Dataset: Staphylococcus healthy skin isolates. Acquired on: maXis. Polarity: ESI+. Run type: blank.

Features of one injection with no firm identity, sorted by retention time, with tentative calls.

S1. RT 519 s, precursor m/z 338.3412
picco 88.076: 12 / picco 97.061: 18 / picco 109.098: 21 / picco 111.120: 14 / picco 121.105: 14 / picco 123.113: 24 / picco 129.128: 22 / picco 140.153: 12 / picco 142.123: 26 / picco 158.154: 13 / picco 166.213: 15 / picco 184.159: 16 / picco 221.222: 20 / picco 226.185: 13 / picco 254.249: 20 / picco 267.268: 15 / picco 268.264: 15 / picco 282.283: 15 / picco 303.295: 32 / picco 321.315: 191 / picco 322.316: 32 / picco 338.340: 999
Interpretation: Ion formula probably C22H44NO+. Estimated probability 0.87.
Annotated peaks: m/z 338.340 precursor; m/z 321.315 C22H41O+ (NH3 lost); m/z 268.264 C17H34NO+ (C5H10 lost); m/z 267.268 C18H35O+ (C4H9N lost); m/z 254.249 C16H32NO+ (C6H12 lost); m/z 158.154 C9H20NO+; m/z 142.123 C8H16NO+; m/z 129.128 C8H17O+; m/z 88.076 C4H10NO+

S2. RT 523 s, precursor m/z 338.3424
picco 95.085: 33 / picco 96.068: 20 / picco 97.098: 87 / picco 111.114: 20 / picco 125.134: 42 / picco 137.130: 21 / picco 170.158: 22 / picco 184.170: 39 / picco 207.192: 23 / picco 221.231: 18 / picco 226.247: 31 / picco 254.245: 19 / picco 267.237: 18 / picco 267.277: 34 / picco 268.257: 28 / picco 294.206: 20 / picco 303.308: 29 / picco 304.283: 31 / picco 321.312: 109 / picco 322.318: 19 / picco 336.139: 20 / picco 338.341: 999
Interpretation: Tentatively the lipid FA 22:1 amide (C22H43NO, [M+H]+).

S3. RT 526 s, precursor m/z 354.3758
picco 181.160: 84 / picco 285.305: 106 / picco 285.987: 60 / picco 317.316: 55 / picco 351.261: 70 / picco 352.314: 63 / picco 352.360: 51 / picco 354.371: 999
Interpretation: The ion is C23H48NO+. This scan alone may not settle the call.

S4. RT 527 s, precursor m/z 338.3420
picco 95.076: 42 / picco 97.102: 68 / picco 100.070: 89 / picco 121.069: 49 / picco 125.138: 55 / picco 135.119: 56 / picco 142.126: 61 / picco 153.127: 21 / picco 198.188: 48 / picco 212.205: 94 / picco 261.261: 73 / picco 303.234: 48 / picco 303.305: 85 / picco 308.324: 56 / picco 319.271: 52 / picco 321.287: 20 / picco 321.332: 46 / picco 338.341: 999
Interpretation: The ion is C22H44NO+. This scan alone may not settle the call.

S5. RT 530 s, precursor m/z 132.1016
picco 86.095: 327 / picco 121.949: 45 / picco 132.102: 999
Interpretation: C6H14NO2+; most likely C6H13NO2 as [M+H]+. No structure assigned. Class: Carboxylic acids and derivatives. This scan alone may not settle the call. Estimated probability 0.92.
Annotated peaks: m/z 132.102 precursor; m/z 86.095 C5H12N+ (CH2O2 lost)
Chance of each structure for C6H13NO2 [M+H]+: Leucine, CC(C)CC(N)C(=O)O (45%); Isoleucine, CCC(C)C(N)C(=O)O (7%); not listed (48%)

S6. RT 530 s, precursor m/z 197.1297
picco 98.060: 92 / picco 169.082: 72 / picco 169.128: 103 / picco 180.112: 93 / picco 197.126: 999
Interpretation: The ion is C10H17N2O2+. This scan alone may not settle the call.

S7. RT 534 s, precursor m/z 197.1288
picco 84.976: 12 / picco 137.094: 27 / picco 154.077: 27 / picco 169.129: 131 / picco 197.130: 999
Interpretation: The ion is C10H17N2O2+. This scan alone may not settle the call.

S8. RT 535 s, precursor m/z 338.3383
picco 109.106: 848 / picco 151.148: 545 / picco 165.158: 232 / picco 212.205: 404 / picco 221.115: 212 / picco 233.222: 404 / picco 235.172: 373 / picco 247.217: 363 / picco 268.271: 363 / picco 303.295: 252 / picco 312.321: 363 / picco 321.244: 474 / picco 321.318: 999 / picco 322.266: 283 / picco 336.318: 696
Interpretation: Ion formula probably C22H44NO+. This scan alone may not settle the call.

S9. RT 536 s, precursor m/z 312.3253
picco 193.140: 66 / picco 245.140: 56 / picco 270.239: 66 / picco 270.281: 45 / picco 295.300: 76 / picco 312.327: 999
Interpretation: The ion is C20H42NO+.

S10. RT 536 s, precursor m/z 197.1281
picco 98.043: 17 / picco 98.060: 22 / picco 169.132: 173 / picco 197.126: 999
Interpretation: C10H17N2O2+; most likely C10H16N2O2 as [M+H]+. No structure assigned. Estimated probability 0.84.
Annotated peaks: m/z 197.126 precursor; m/z 169.132 C9H17N2O+ (CO lost); m/z 98.060 C5H8NO+ (C5H9NO lost)

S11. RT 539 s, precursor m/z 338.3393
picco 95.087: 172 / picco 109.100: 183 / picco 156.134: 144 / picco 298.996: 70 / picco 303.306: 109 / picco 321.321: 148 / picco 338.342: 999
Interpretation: Ion formula probably C22H44NO+.

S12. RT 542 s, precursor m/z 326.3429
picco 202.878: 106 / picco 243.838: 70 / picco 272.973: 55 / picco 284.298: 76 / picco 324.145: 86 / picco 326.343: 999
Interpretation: Ion formula probably C21H44NO+. This scan alone may not settle the call.

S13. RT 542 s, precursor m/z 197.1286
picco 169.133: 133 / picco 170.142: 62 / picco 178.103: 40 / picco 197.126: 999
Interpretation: Ion formula probably C10H17N2O2+. Estimated probability 0.71.
Annotated peaks: m/z 169.133 C9H17N2O+ (CO lost)

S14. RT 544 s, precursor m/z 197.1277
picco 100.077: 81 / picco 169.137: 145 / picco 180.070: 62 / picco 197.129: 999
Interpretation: The ion is C10H17N2O2+. This scan alone may not settle the call.

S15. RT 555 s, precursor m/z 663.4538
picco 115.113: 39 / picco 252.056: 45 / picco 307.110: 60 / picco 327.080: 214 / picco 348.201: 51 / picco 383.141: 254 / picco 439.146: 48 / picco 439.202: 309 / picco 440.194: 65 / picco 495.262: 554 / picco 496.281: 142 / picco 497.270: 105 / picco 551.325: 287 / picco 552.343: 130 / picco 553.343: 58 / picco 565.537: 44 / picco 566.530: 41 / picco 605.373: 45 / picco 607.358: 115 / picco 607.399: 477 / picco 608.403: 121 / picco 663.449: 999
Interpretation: C42H64O4P+; most likely C42H63O4P as [M+H]+. No structure assigned. Class: Organic phosphoric acids and derivatives. Estimated probability 0.84.
Annotated peaks: m/z 663.449 precursor; m/z 605.373 C38H54O4P+ (C4H10 lost); m/z 553.343 C34H50O4P+; m/z 551.325 C34H48O4P+; m/z 495.262 C30H40O4P+; m/z 439.202 C26H32O4P+; m/z 383.141 C22H24O4P+; m/z 115.113 C7H15O+
Chance of each structure for C42H63O4P [M+H]+: Tris(2,4-di-tert-butylphenyl)phosphate, CC(C)(C)c1ccc(OP(=O)(Oc2ccc(C(C)(C)C)cc2C(C)(C)C)Oc2ccc(C(C)(C)C)cc2C(C)(C)C)c(C(C)(C)C)c1 (20%); tris(2,5-ditert-butylphenyl) phosphate, CC(C)(C)c1ccc(C(C)(C)C)c(OP(=O)(Oc2cc(C(C)(C)C)ccc2C(C)(C)C)Oc2cc(C(C)(C)C)ccc2C(C)(C)C)c1 (3%); not listed (77%)

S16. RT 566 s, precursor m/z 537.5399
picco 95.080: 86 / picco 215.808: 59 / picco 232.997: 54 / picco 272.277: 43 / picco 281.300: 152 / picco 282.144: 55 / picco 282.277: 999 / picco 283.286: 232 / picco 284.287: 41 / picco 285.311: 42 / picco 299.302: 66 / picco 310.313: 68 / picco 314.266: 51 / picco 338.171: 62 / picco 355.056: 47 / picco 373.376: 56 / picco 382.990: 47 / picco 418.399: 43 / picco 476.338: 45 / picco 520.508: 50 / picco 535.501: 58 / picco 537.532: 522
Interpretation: [M+H]+ of C34H68N2O2; a weak lead is N-[2-(hexadecanoylamino)ethyl]hexadecanamide, CCCCCCCCCCCCCCCC(=O)NCCNC(=O)CCCCCCCCCCCCCCC or something close to it. Estimated probability 0.65.
Annotated peaks: m/z 537.532 precursor; m/z 520.508 C34H66NO2+ (NH3 lost); m/z 373.376 C22H49N2O2+; m/z 310.313 C20H40NO+; m/z 299.302 C18H39N2O+; m/z 282.277 C18H36NO+
Chance of each structure for C34H68N2O2 [M+H]+: N-[2-(hexadecanoylamino)ethyl]hexadecanamide, CCCCCCCCCCCCCCCC(=O)NCCNC(=O)CCCCCCCCCCCCCCC (65%); not listed (35%)

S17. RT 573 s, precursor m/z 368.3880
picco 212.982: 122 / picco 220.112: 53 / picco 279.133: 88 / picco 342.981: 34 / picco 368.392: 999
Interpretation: Ion formula probably C24H50NO+.

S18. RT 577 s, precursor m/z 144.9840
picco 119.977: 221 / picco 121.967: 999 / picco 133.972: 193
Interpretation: The ion is C5H2N2NaS+. This scan alone may not settle the call. Much of the strong signal is not assigned to this ion.

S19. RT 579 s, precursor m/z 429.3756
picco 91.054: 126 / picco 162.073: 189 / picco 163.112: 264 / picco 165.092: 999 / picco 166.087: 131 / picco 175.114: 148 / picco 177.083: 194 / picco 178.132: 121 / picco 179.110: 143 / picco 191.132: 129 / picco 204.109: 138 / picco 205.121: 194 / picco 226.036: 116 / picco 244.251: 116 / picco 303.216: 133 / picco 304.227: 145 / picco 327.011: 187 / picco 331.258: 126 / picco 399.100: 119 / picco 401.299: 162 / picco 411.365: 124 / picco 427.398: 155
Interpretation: The ion is C29H49O2+. This scan alone may not settle the call.

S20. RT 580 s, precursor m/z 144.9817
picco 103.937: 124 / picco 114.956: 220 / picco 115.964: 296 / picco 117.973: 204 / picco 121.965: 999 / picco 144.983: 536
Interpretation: Ion formula probably C5H2N2NaS+. Much of the strong signal is not assigned to this ion.

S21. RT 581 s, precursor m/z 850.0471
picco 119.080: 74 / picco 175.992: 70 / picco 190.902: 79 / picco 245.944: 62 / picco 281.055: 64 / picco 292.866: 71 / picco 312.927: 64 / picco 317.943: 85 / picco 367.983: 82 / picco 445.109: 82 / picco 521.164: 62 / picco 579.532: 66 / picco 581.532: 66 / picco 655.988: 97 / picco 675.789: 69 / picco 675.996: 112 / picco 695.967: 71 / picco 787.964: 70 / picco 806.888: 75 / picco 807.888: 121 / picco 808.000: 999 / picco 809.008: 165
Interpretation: Neutral losses: C3H6 to 808.000. Low-mass fragments fit 119.080 C4H11N2O2+. Formula: undetermined. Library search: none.

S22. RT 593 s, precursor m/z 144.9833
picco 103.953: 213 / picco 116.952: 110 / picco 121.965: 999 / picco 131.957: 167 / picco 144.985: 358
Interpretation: Ion formula probably C5H2N2NaS+. This scan alone may not settle the call. Much of the strong signal is not assigned to this ion.
